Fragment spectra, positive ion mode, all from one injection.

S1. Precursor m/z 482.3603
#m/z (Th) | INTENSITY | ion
104.1068 | 100 | C5H14NO+
482.3590 | 24 | C24H53NO6P+ (precursor)
184.0733 | 14 | C5H15NO4P+
86.0963 | 9 | C5H12N+
124.9997 | 6 | C2H6O4P+
227.1996 | 3 | 
ID: Probably LPC O-16:0, C24H52NO6P, as [M+H]+. Confidence 0.84. Observed at 623 s.

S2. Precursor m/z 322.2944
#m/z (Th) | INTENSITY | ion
89.0595 | 100 | 
151.0962 | 76 | C6H15O4+ (loss of C11H25N)
133.0856 | 30 | 
305.2676 | 24 | C17H37O4+ (loss of NH3)
85.1011 | 19 | C6H13+
107.0700 | 6 | C4H11O3+
243.2314 | 3 | 
130.0861 | 2 | 
99.1166 | 2 | 
ID: Tentatively 2-[2-(2-undecoxyethoxy)ethoxy]ethanol, CCCCCCCCCCCOCCOCCOCCO or a related isomer (C17H36O4, [M+NH4]+). Likely class: Organooxygen compounds. Confidence 0.69. Observed at 638 s.
Chance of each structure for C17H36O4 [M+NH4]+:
- 2-[2-(2-undecoxyethoxy)ethoxy]ethanol, CCCCCCCCCCCOCCOCCOCCO: 69%
- 2-[2-[2-(9-methyldecoxy)ethoxy]ethoxy]ethanol, CC(C)CCCCCCCCOCCOCCOCCO: 7%
- none of these: 24%

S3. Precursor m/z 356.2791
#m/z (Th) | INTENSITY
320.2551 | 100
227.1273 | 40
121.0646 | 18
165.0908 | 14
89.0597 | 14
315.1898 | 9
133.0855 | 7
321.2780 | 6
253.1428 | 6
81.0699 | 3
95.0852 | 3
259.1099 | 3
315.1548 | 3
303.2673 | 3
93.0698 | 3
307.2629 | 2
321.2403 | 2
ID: The ion is C20H38NO4+. Observed at 625 s.

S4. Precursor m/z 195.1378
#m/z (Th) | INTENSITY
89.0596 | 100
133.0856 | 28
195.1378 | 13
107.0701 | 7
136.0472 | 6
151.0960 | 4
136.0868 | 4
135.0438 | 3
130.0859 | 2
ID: C12H19O2+; most likely C12H18O2 as [M+H]+. No structure assigned. Confidence 0.83. Observed at 633 s.

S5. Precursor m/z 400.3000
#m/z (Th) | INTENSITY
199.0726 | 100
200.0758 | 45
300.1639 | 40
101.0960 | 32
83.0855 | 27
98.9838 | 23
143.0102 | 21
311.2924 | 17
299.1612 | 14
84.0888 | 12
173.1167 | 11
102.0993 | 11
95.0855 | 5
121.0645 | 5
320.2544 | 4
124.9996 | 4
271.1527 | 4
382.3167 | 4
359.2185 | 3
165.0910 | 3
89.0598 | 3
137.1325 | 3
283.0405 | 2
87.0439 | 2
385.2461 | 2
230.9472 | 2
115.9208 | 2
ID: Low-mass fragments fit 121.0645 C8H9O+, 101.0960 C6H13O+, 95.0855 C7H11+, 83.0855 C6H11+. Observed at 626 s.

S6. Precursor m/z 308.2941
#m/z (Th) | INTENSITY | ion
95.0853 | 100 | C7H11+
81.0699 | 93 | C6H9+
291.2678 | 63 | C20H35O+ (loss of NH3)
109.1010 | 63 | C8H13+ (loss of C12H25NO)
273.2569 | 51 | C20H33+ (loss of H2O + NH3)
83.0855 | 48 | C6H11+
97.1010 | 38 | C7H13+
308.2941 | 36 | C20H38NO+ (precursor)
121.1009 | 34 | C9H13+ (loss of C11H25NO)
133.1009 | 31 | C10H13+ (loss of C10H25NO)
123.1166 | 29 | C9H15+ (loss of C11H23NO)
147.1165 | 27 | C11H15+ (loss of C9H23NO)
135.1164 | 26 | C10H15+ (loss of C10H23NO)
107.0853 | 23 | C8H11+
93.0697 | 22 | C7H9+
161.1322 | 21 | C12H17+ (loss of C8H21NO)
119.0854 | 20 | C9H11+ (loss of C11H27NO)
114.0911 | 19 | C6H12NO+ (loss of C14H26)
105.0698 | 18 | C8H9+
137.1322 | 17 | C10H17+ (loss of C10H21NO)
111.1166 | 16 | C8H15+ (loss of C12H23NO)
100.0755 | 15 | C5H10NO+
149.1322 | 15 | C11H17+ (loss of C9H21NO)
175.1479 | 14 | 
91.0541 | 14 | C7H7+
97.0646 | 13 | C6H9O+
111.0802 | 13 | C7H11O+ (loss of C13H27N)
89.0596 | 13 | 
79.0542 | 12 | C6H7+
177.1634 | 12 | C13H21+ (loss of C7H17NO)
85.1010 | 11 | C6H13+
151.0963 | 11 | 
191.1795 | 11 | C14H23+ (loss of C6H15NO)
151.1478 | 10 | C11H19+ (loss of C9H19NO)
189.1632 | 10 | 
125.0962 | 9 | C8H13O+ (loss of C12H25N)
ID: C20H38NO+; most likely C20H37NO as [M+H]+. No structure assigned. Confidence 0.89. Observed at 631 s.

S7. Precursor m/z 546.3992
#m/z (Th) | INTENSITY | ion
89.0596 | 100 | 
133.0856 | 76 | 
291.2309 | 38 | C19H31O2+
121.0645 | 37 | C8H9O+
247.2051 | 31 | C17H27O+
165.0907 | 25 | C10H13O2+
177.1118 | 23 | 
85.1011 | 22 | C6H13+
403.2315 | 21 | C20H35O8+ (loss of C9H21N)
529.3727 | 21 | C29H53O8+ (loss of NH3)
209.1168 | 14 | C12H17O3+
87.0440 | 11 | C4H7O2+
147.0800 | 11 | C10H11O+
335.2569 | 9 | 
163.1114 | 5 | C11H15O+
149.0960 | 5 | C10H13O+
135.0803 | 4 | C9H11O+
191.1062 | 4 | 
546.3992 | 4 | C29H56NO8+ (precursor)
315.1797 | 3 | 
131.0700 | 3 | 
273.2182 | 3 | 
359.2025 | 3 | 
93.0697 | 3 | 
211.1330 | 2 | 
221.1381 | 2 | 
193.1223 | 2 | 
317.2472 | 2 | 
447.3478 | 2 | 
119.0488 | 2 | 
91.0539 | 2 | 
ID: Tentatively CCCCCCCCCc1ccc(OCCOCCOCCOCCOCCOCCOCCO)cc1 or a related isomer (C29H52O8, [M+NH4]+). Likely class: Benzene and substituted derivatives. Confidence 0.52. Observed at 639 s.
Chance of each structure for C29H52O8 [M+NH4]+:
- CCCCCCCCCc1ccc(OCCOCCOCCOCCOCCOCCOCCO)cc1: 22%
- CCCCCCC(C)(C)c1ccc(OCCOCCOCCOCCOCCOCCOCCO)cc1: 18%
- none of these: 60%

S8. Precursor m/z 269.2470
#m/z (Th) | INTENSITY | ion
109.1010 | 100 | C8H13+ (loss of C9H20O2)
241.1775 | 97 | 
123.1166 | 70 | C9H15+ (loss of C8H18O2)
95.0854 | 42 | C7H11+ (loss of C10H22O2)
137.1321 | 39 | C10H17+ (loss of C7H16O2)
83.0855 | 31 | C6H11+ (loss of C11H22O2)
149.1322 | 30 | 
191.1792 | 30 | C14H23+ (loss of C3H10O2)
111.1169 | 26 | C8H15+ (loss of C9H18O2)
121.1009 | 25 | C9H13+ (loss of C8H20O2)
213.1465 | 22 | 
135.1166 | 22 | C10H15+ (loss of C7H18O2)
163.1478 | 22 | 
127.1118 | 22 | C8H15O+ (loss of C9H18O)
97.1009 | 21 | C7H13+ (loss of C10H20O2)
233.2257 | 19 | C17H29+ (loss of 2 H2O)
81.0699 | 19 | C6H9+ (loss of C11H24O2)
107.0853 | 17 | C8H11+ (loss of C9H22O2)
212.1396 | 16 | 
85.0647 | 15 | C5H9O+ (loss of C12H24O)
177.1635 | 13 | 
269.2474 | 12 | C17H33O2+ (precursor)
151.1477 | 12 | C11H19+ (loss of C6H14O2)
93.0696 | 9 | C7H9+ (loss of C10H24O2)
193.1947 | 4 | C14H25+ (loss of C3H8O2)
240.1734 | 4 | 
228.2684 | 4 | 
228.2316 | 4 | 
90.9764 | 3 | 
119.0855 | 3 | 
125.1320 | 3 | 
251.1988 | 3 | 
197.1135 | 3 | 
165.1624 | 3 | 
211.1336 | 2 | 
226.2519 | 2 | 
ID: C17H33O2+; most likely C17H32O2 as [M+H]+. No structure assigned. Confidence 0.82. Observed at 630 s.

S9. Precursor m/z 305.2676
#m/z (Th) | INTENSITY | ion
89.0596 | 100 | 
151.0963 | 32 | C6H15O4+ (loss of C11H22)
133.0857 | 19 | 
85.1011 | 19 | C6H13+
107.0701 | 6 | C4H11O3+ (loss of C13H26O)
80.0495 | 3 | 
90.9765 | 3 | 
130.0862 | 2 | 
ID: [M+H]+ of C17H36O4; probably 2-[2-(2-undecoxyethoxy)ethoxy]ethanol, CCCCCCCCCCCOCCOCCOCCO or a near isomer. Likely class: Organooxygen compounds. Confidence 0.71. Observed at 638 s.
Chance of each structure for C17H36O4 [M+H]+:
- 2-[2-(2-undecoxyethoxy)ethoxy]ethanol, CCCCCCCCCCCOCCOCCOCCO: 71%
- 2-[2-[2-(8-methyldecoxy)ethoxy]ethoxy]ethanol, CCC(C)CCCCCCCOCCOCCOCCO: 3%
- none of these: 26%

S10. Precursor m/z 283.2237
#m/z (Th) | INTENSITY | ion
283.2248 | 100 | C15H32NaO3+ (precursor)
242.2840 | 13 | 
242.2475 | 11 | 
89.0595 | 6 | 
95.0857 | 5 | C7H11+ (loss of C8H21NaO3)
81.0700 | 4 | C6H9+
133.0862 | 3 | 
135.1169 | 3 | C10H15+ (loss of C5H17NaO3)
123.1170 | 3 | C9H15+ (loss of C6H17NaO3)
109.1013 | 2 | C8H13+ (loss of C7H19NaO3)
85.1013 | 2 | C6H13+ (loss of C9H19NaO3)
83.0857 | 2 | C6H11+
107.0856 | 1 | C8H11+ (loss of C7H21NaO3)
97.1013 | 1 | C7H13+ (loss of C8H19NaO3)
93.0699 | 1 | C7H9+ (loss of C8H23NaO3)
137.1326 | 1 | C10H17+ (loss of C5H15NaO3)
121.1014 | 1 | C9H13+ (loss of C6H19NaO3)
233.2261 | 1 | 
200.2002 | 1 | 
177.1642 | 1 | C13H21+ (loss of C2H11NaO3)
125.0960 | 1 | C8H13O+ (loss of C7H19NaO2)
111.0385 | 1 | 
ID: C15H32NaO3+; most likely C15H32O3 as [M+Na]+. No structure assigned. This ion alone may not settle the call. Confidence 0.84. Observed at 640 s.

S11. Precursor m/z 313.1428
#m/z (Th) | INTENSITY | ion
91.0541 | 100 | C7H7+
149.0231 | 44 | C8H5O3+ (loss of C11H16O)
253.1941 | 12 | 
272.2578 | 2 | 
211.1477 | 2 | 
ID: [M+H]+ of C19H20O4; probably Benzyl butyl phthalate, CCCCOC(=O)c1ccccc1C(=O)OCc1ccccc1 or a near isomer. Likely class: Benzene and substituted derivatives. Confidence 0.90. Observed at 632 s.
Chance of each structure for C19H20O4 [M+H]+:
- Benzyl butyl phthalate, CCCCOC(=O)c1ccccc1C(=O)OCc1ccccc1: 90%
- none of these: 10%

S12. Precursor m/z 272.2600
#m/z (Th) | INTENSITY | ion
272.2578 | 100 | C16H34NO2+ (precursor)
230.2475 | 80 | C14H32NO+ (loss of C2H2O)
254.2470 | 49 | C16H32NO+ (loss of H2O)
255.2312 | 44 | C16H31O2+ (loss of NH3)
95.0853 | 24 | C7H11+ (loss of C9H23NO2)
212.2363 | 16 | C14H30N+ (loss of C2H4O2)
109.1011 | 14 | C8H13+ (loss of C8H21NO2)
85.1011 | 14 | C6H13+ (loss of C10H21NO2)
146.0957 | 7 | 
195.1379 | 7 | 
240.2313 | 6 | C15H30NO+ (loss of CH4O)
81.0702 | 6 | C6H9+ (loss of C10H25NO2)
106.0650 | 5 | 
83.0856 | 4 | C6H11+ (loss of C10H23NO2)
123.1163 | 4 | C9H15+ (loss of C7H19NO2)
87.0437 | 4 | C4H7O2+ (loss of C12H27N)
229.1428 | 4 | 
230.1406 | 3 | 
ID: [M+H]+ of C16H33NO2; probably Myristoyl Ethanolamide, CCCCCCCCCCCCCC(=O)NCCO or a near isomer. Likely class: Organonitrogen compounds. Confidence 0.72. Observed at 626 s.
Chance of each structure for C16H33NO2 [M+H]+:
- Myristoyl Ethanolamide, CCCCCCCCCCCCCC(=O)NCCO: 12%
- none of these: 88%

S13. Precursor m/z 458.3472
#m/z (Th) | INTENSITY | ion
315.1792 | 100 | C16H27O6+ (loss of C9H21N)
89.0595 | 79 | 
121.0645 | 75 | C8H9O+
133.0855 | 61 | 
165.0906 | 51 | C10H13O2+
441.3196 | 24 | C25H45O6+ (loss of NH3)
85.1011 | 23 | C6H13+
209.1166 | 23 | C12H17O3+
291.2308 | 22 | 
247.2049 | 18 | C17H27O+
147.0800 | 10 | C10H11O+
177.1120 | 10 | 
93.0697 | 7 | C7H9+
227.1273 | 5 | C12H19O4+
271.1527 | 5 | C14H23O5+ (loss of C11H25NO)
87.0439 | 4 | 
163.1118 | 3 | 
149.0959 | 3 | 
119.0490 | 3 | 
335.2577 | 2 | 
135.0800 | 2 | 
91.0539 | 2 | 
ID: Tentatively CCCCCCCCCc1ccc(OCCOCCOCCOCCOCCO)cc1 or a related isomer (C25H44O6, [M+NH4]+). Likely class: Benzene and substituted derivatives. Confidence 0.51. Observed at 641 s.
Chance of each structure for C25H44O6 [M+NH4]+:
- CCCCCCC(C)(C)c1ccc(OCCOCCOCCOCCOCCO)cc1: 28%
- CCCCCCCCCc1ccc(OCCOCCOCCOCCOCCO)cc1: 14%
- none of these: 58%

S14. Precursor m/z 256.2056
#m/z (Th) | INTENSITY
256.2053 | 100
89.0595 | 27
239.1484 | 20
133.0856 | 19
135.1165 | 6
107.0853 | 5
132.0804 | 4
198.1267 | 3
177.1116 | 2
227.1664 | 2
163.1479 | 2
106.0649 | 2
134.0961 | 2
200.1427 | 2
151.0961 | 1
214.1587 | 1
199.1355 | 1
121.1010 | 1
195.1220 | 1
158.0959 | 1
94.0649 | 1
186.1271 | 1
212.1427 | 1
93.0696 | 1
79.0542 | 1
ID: Tentative composition C18H26N+. A better scan would help confirm this. Observed at 638 s.

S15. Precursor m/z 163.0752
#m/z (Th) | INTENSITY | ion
105.0333 | 100 | C7H5O+ (loss of C3H6O)
163.0751 | 28 | C10H11O2+ (precursor)
ID: The ion is C10H11O2+. A better scan would help confirm this. Confidence 0.98. Observed at 625 s.
Chance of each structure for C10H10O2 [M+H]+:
- Allyl benzoate, C=CCOC(=O)c1ccccc1: 34%
- Benzoylacetone, CC(=O)CC(=O)c1ccccc1: 9%
- cyclopropyl benzoate, O=C(OC1CC1)c1ccccc1: 5%
- none of these: 52%

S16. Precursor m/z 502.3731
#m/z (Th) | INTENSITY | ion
89.0596 | 100 | 
133.0856 | 71 | 
121.0646 | 57 | C8H9O+
359.2058 | 56 | C18H31O7+ (loss of C9H21N)
165.0907 | 46 | C10H13O2+
291.2309 | 42 | 
485.3465 | 29 | C27H49O7+ (loss of NH3)
247.2052 | 27 | C17H27O+
85.1011 | 23 | C6H13+
177.1119 | 20 | 
209.1167 | 16 | C12H17O3+
147.0802 | 13 | C10H11O+
87.0440 | 8 | C4H7O2+
271.1534 | 7 | C14H23O5+
335.2576 | 6 | 
93.0697 | 6 | C7H9+
163.1113 | 4 | C11H15O+
315.1795 | 4 | C16H27O6+ (loss of C11H25NO)
149.0959 | 4 | 
135.0803 | 3 | 
91.0539 | 3 | 
119.0489 | 3 | 
253.1425 | 3 | 
130.0860 | 3 | 
191.1058 | 2 | 
167.1060 | 2 | 
ID: Tentatively CCCCCCCCCc1ccc(OCCOCCOCCOCCOCCOCCO)cc1 or a related isomer (C27H48O7, [M+NH4]+). Likely class: Benzene and substituted derivatives. Confidence 0.51. Observed at 640 s.
Chance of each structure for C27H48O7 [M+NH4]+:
- CCCCCCC(C)(C)c1ccc(OCCOCCOCCOCCOCCOCCO)cc1: 21%
- CCCCCCCCCc1ccc(OCCOCCOCCOCCOCCOCCO)cc1: 14%
- none of these: 65%
